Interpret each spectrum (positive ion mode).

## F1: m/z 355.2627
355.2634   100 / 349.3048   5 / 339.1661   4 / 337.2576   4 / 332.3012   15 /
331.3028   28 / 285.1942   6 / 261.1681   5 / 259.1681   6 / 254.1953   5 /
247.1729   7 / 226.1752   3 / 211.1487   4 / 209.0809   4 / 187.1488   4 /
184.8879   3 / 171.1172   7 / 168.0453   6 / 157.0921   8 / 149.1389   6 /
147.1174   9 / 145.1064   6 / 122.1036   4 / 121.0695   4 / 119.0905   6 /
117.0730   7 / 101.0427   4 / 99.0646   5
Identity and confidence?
Composition C24H35O2+; not identified further. This scan alone may not settle the call. RT 472 s.

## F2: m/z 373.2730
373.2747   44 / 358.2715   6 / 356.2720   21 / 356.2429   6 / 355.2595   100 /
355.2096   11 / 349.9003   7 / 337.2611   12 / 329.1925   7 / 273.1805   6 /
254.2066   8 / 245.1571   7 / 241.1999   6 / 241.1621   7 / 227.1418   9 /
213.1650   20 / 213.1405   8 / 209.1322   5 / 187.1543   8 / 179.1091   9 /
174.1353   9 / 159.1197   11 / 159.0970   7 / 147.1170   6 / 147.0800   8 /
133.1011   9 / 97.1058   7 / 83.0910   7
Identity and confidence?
Fragments: 213.1650 C16H21+, 147.1170 C11H15+, 147.0800 C10H11O+, 133.1011 C10H13+. Ion C24H37O3+, likely [M+H]+ of C24H36O3; structure open. RT 472 s.

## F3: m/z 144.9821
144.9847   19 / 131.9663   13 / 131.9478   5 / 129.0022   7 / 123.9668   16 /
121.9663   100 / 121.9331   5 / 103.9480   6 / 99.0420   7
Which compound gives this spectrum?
Likely inorganic or metal-containing ion. RT 479 s.

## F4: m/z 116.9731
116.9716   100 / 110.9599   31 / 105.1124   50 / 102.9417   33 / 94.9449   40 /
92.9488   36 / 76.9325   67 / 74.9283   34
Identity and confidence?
Likely inorganic or metal-containing ion. RT 479 s.

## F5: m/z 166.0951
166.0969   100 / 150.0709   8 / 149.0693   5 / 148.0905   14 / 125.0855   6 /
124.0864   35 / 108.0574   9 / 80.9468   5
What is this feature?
Neutral losses: NH3 to 149.0693. Composition C6H13N3NaO+; not identified further. This scan alone may not settle the call. RT 479 s.

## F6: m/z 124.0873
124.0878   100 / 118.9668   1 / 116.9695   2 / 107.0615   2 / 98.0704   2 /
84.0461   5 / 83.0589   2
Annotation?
Neutral losses: NH3 to 107.0615. Composition C6H10N3+; not identified further. This scan alone may not settle the call. RT 479 s.

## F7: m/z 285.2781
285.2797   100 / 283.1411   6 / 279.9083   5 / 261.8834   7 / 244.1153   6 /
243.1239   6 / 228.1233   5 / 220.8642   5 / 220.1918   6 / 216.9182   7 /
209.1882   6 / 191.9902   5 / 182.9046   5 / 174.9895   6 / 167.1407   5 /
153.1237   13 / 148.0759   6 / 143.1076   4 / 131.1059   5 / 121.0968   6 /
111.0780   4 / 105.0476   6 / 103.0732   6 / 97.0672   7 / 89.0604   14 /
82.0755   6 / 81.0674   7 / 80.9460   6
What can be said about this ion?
Best ion formula, uncertain: C18H37O2+. RT 483 s.

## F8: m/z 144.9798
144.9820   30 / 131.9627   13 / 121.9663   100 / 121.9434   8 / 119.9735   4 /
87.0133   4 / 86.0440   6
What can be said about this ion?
Likely inorganic or metal-containing ion. RT 485 s.

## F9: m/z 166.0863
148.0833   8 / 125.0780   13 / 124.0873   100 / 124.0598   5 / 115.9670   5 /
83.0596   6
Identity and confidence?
Composition C9H12NO2+; not identified further. This scan alone may not settle the call. RT 489 s.

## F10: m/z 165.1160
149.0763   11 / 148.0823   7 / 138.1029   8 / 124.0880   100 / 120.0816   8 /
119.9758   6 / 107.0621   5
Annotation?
Low-mass fragments fit 120.0816 C8H10N+. RT 489 s.

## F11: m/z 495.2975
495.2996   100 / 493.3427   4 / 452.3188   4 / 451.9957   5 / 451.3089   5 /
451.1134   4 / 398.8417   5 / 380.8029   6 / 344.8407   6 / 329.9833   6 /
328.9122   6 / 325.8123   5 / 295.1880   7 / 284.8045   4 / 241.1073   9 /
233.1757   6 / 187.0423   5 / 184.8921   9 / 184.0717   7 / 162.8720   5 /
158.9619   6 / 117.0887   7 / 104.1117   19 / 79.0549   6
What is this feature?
Neutral losses: CO2 to 451.3089. Low-mass fragments fit 79.0549 C6H7+. RT 493 s.

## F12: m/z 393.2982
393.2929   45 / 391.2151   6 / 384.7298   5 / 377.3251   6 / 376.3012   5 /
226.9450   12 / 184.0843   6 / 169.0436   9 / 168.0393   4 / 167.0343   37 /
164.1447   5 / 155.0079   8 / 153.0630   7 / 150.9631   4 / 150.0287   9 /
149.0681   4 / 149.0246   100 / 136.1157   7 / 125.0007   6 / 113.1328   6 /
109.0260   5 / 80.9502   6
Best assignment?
Best ion formula, uncertain: C24H41O4+. This scan alone may not settle the call. RT 493 s.

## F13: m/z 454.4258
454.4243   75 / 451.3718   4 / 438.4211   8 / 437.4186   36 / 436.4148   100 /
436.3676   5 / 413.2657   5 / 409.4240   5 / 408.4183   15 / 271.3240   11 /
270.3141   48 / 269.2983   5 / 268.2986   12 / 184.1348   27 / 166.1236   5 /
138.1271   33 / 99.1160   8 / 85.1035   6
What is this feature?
Composition C28H56NO3+; not identified further. This scan alone may not settle the call. RT 494 s.

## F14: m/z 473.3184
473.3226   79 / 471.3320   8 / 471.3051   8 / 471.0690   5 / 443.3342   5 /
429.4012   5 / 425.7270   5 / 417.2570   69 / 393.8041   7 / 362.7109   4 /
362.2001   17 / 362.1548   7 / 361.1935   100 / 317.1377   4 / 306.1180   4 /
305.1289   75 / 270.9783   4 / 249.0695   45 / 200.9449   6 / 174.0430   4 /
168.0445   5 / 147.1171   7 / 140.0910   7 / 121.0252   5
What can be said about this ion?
Neutral losses: C4H8 to 417.2570. Peaks explained: 417.2570 C25H38O3P+, 361.1935 C21H30O3P+, 147.1171 C11H15+. Ion C29H46O3P+, likely [M+H]+ of C29H45O3P; structure open. RT 495 s.
Candidates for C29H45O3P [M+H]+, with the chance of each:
CC(C)(C)c1ccc(OP(C)(=O)Oc2ccc(C(C)(C)C)cc2C(C)(C)C)c(C(C)(C)C)c1 25%
bis(2,4-ditert-butylphenyl) methyl phosphite, COP(Oc1ccc(C(C)(C)C)cc1C(C)(C)C)Oc1ccc(C(C)(C)C)cc1C(C)(C)C 14%
Cc1cc(C(C)(C)C)c(OP(O)Oc2ccc(C(C)(C)C)cc2C(C)(C)C)c(C(C)(C)C)c1 11%
something else 50%

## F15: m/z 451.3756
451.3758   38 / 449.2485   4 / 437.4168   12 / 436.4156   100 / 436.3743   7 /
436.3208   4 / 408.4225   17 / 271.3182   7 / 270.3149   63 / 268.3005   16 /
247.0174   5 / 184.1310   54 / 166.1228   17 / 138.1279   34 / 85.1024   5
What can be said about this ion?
Composition C26H52NaO4+; not identified further. Another ion of the same compound would help confirm this. Much of the strong signal is not assigned to this ion. RT 495 s.

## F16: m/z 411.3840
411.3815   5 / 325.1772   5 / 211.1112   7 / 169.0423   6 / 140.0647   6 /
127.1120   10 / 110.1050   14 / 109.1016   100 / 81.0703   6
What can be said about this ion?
Ion C26H51O3+, likely [M+H]+ of C26H50O3; structure open. This scan alone may not settle the call. RT 496 s.
Candidates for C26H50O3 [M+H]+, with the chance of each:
4-(oxolan-2-yl)butan-2-yl octadecanoate, CCCCCCCCCCCCCCCCCC(=O)OC(C)CCC1CCCO1 12%
octyl (Z,12R)-12-hydroxyoctadec-9-enoate, CCCCCCCCOC(=O)CCCCCCCC=CCC(O)CCCCCC 3%
something else 85%

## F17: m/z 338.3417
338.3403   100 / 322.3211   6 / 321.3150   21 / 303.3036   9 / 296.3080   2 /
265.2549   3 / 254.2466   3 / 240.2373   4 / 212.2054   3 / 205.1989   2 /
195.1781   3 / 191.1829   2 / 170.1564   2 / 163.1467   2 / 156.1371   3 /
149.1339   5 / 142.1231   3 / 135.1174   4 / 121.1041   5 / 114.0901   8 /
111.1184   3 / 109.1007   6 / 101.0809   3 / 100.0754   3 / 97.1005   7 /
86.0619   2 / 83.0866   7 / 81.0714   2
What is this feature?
Neutral losses: NH3 to 321.3150. Low-mass fragments fit 135.1174 C10H15+, 83.0866 C6H11+. RT 496 s.

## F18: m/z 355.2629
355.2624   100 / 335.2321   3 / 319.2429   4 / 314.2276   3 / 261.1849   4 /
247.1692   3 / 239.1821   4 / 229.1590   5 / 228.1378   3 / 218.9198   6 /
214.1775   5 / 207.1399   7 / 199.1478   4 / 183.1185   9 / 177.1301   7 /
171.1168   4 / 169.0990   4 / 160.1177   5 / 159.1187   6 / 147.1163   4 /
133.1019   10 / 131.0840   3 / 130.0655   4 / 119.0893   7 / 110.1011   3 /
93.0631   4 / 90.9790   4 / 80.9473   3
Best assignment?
Neutral losses: 2 H2O to 319.2429. Main product ions: 183.1185 C14H15+, 133.1019 C10H13+. Best ion formula, uncertain: C24H35O2+. RT 500 s.

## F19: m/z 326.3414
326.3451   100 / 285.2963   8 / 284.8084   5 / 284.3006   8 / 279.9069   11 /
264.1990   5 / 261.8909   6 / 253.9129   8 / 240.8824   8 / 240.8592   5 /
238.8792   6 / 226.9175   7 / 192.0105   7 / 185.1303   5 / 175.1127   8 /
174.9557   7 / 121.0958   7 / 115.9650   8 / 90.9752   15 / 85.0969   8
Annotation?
Best ion formula, uncertain: C21H44NO+. This scan alone may not settle the call. RT 500 s.

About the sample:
Sample origin: Homo sapiens
MS platform: impact
Sample: clinical group: healthy; material: feces; extract: ethanol-water (9:1); method: C18 reverse phase, ESI positive, Maxis Impact HD; time: day 0
Title: Malawi Legume Study
